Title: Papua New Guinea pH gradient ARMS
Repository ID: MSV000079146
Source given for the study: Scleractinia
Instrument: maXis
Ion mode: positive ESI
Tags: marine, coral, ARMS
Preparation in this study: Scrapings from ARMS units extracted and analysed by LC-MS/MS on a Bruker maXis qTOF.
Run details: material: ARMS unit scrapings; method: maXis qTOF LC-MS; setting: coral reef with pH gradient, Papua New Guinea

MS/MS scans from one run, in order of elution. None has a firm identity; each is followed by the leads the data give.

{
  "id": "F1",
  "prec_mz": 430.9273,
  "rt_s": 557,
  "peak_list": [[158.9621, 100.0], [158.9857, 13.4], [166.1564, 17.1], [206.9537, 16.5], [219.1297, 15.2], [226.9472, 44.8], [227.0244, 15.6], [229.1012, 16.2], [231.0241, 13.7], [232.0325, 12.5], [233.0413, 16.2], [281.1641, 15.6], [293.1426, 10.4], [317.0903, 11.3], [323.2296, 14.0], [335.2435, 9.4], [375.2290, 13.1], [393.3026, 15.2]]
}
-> Reads as inorganic or metal-containing ion. A better scan would help confirm this.

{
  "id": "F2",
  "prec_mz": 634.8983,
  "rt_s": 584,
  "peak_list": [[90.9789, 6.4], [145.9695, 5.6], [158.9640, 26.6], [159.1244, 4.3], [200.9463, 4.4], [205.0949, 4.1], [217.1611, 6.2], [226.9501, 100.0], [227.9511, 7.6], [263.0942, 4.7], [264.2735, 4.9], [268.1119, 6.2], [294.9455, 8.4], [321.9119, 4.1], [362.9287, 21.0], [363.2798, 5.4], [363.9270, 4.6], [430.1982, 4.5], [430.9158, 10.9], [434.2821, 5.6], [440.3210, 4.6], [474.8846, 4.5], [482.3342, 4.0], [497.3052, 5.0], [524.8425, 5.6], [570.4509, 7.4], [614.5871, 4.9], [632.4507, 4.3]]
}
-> Reads as inorganic or metal-containing ion. A better scan would help confirm this.

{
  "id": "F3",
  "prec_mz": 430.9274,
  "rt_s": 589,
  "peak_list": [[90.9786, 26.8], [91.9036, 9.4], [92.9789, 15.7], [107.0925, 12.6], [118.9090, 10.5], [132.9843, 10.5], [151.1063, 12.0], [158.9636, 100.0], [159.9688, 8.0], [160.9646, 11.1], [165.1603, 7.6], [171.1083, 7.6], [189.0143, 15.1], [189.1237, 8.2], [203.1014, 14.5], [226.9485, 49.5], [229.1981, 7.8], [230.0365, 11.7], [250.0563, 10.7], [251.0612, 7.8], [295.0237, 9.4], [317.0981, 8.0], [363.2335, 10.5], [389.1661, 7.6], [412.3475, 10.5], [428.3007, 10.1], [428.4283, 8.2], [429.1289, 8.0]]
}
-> Reads as inorganic or metal-containing ion. A better scan would help confirm this.

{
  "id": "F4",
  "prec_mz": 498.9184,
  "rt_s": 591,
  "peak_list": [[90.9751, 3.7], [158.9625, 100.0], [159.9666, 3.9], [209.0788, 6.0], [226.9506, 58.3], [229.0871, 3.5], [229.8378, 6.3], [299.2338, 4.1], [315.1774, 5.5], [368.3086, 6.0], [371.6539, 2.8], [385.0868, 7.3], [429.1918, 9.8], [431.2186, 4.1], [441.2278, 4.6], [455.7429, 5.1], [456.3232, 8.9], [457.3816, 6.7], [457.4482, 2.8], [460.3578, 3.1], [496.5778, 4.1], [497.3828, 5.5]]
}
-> Reads as inorganic or metal-containing ion.

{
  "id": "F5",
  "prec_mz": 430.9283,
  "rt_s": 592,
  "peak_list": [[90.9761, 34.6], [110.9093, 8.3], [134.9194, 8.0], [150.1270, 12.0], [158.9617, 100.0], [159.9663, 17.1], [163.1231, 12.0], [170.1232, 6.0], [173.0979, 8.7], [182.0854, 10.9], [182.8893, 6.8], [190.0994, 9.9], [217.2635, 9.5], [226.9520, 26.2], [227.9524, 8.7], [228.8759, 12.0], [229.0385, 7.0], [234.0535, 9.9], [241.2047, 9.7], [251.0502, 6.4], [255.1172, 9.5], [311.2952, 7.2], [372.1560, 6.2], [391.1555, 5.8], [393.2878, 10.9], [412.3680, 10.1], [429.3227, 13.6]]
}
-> Reads as inorganic or metal-containing ion. A better scan would help confirm this.

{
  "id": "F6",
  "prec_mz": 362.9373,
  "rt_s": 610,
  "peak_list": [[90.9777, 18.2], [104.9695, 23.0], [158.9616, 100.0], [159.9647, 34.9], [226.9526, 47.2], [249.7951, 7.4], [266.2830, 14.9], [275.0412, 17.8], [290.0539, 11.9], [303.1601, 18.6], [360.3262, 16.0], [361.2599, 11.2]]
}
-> Reads as inorganic or metal-containing ion. A better scan would help confirm this.

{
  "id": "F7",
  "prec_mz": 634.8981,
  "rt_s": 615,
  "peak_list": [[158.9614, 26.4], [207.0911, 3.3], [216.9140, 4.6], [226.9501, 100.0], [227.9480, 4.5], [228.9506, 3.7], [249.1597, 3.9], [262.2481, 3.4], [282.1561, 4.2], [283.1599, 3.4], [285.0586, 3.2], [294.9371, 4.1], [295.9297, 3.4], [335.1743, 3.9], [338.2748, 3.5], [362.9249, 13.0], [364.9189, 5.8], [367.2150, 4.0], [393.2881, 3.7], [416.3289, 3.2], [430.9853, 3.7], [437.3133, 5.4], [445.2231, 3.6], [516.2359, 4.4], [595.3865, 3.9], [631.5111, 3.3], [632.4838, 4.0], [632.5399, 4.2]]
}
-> Reads as inorganic or metal-containing ion. A better scan would help confirm this.

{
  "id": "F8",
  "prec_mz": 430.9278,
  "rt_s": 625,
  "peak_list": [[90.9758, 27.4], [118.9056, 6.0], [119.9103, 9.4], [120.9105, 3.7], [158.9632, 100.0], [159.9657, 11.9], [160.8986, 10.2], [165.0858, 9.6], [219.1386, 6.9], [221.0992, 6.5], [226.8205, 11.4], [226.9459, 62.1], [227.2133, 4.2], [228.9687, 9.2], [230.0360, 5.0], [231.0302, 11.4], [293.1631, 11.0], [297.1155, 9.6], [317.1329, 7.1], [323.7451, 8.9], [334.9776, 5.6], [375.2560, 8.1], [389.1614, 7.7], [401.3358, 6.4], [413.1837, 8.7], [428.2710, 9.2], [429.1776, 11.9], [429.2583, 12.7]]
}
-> Reads as inorganic or metal-containing ion. A better scan would help confirm this.

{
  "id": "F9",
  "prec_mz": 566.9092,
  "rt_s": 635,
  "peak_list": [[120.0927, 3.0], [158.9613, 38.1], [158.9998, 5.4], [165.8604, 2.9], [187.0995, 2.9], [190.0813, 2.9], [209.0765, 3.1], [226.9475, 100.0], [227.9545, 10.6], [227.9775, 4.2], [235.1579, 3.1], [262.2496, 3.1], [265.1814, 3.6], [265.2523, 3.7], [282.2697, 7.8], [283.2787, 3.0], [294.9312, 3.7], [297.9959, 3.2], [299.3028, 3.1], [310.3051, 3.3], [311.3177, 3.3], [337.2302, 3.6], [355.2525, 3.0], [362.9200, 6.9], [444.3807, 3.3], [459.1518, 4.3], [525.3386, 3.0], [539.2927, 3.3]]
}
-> Reads as inorganic or metal-containing ion. A better scan would help confirm this.

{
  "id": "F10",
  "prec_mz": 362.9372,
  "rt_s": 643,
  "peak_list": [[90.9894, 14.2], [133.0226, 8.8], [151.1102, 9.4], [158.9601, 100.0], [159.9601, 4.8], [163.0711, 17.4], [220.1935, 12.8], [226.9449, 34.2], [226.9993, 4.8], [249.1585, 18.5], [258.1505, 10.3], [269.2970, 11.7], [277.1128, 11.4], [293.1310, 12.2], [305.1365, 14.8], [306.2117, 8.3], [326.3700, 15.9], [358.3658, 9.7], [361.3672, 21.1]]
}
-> Reads as inorganic or metal-containing ion. A better scan would help confirm this.

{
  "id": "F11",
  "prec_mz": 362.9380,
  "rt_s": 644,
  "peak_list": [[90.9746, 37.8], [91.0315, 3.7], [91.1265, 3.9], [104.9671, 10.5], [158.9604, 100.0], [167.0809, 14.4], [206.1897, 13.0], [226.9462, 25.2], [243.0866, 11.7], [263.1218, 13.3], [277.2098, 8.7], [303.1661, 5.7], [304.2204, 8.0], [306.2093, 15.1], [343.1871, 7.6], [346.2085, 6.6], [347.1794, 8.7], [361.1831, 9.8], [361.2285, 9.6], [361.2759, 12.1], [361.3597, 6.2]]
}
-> Reads as inorganic or metal-containing ion. A better scan would help confirm this.

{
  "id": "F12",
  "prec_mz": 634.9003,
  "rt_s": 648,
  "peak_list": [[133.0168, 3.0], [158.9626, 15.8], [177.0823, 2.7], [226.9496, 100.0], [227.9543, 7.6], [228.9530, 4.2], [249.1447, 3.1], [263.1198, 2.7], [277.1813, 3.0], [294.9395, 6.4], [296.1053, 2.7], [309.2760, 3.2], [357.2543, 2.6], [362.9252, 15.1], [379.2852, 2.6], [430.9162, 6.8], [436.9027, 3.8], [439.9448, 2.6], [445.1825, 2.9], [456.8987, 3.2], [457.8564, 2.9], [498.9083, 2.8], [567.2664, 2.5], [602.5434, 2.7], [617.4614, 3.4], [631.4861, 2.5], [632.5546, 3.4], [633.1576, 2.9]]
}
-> Reads as inorganic or metal-containing ion.

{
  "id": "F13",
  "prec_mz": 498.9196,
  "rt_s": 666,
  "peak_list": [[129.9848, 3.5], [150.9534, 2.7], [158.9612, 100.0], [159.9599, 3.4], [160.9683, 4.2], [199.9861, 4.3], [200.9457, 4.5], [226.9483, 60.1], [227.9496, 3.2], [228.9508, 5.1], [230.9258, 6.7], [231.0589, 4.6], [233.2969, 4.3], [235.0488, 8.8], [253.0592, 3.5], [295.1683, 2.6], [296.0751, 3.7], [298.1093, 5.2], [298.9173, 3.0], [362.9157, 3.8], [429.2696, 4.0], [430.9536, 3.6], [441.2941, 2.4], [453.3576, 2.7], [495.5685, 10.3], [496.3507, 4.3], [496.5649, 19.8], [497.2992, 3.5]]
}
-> Reads as inorganic or metal-containing ion. A better scan would help confirm this.

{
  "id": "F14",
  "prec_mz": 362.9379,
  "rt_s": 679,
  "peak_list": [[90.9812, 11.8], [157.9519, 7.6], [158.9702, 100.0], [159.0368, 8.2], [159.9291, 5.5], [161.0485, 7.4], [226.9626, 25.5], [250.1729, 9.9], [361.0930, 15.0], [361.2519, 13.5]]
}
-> Reads as inorganic or metal-containing ion. A better scan would help confirm this.

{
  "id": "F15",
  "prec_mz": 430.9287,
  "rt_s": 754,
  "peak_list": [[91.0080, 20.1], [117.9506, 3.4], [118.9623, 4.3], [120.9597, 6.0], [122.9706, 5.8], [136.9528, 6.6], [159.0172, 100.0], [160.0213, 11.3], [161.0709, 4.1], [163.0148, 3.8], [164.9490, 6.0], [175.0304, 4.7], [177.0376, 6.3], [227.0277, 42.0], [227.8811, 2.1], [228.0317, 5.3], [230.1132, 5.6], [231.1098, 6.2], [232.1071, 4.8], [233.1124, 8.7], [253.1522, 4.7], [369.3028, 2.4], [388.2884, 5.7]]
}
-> Reads as inorganic or metal-containing ion. A better scan would help confirm this.

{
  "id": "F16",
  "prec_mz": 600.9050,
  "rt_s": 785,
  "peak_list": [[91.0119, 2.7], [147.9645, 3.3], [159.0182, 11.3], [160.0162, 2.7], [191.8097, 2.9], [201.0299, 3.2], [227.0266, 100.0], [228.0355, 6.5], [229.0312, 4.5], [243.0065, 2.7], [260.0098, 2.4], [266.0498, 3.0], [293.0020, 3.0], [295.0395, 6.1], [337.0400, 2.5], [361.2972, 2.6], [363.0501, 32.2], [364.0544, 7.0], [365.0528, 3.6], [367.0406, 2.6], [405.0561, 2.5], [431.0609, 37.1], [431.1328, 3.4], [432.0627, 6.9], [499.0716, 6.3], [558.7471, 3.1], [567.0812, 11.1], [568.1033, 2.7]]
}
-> Reads as inorganic or metal-containing ion. A better scan would help confirm this.

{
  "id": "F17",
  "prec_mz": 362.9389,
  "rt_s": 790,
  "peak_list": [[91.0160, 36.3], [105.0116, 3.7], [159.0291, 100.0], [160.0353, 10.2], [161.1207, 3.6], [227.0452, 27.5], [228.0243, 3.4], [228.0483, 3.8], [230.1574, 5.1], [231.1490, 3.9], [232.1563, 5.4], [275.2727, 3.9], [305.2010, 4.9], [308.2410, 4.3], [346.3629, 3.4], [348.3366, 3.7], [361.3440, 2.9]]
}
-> Reads as inorganic or metal-containing ion. A better scan would help confirm this.
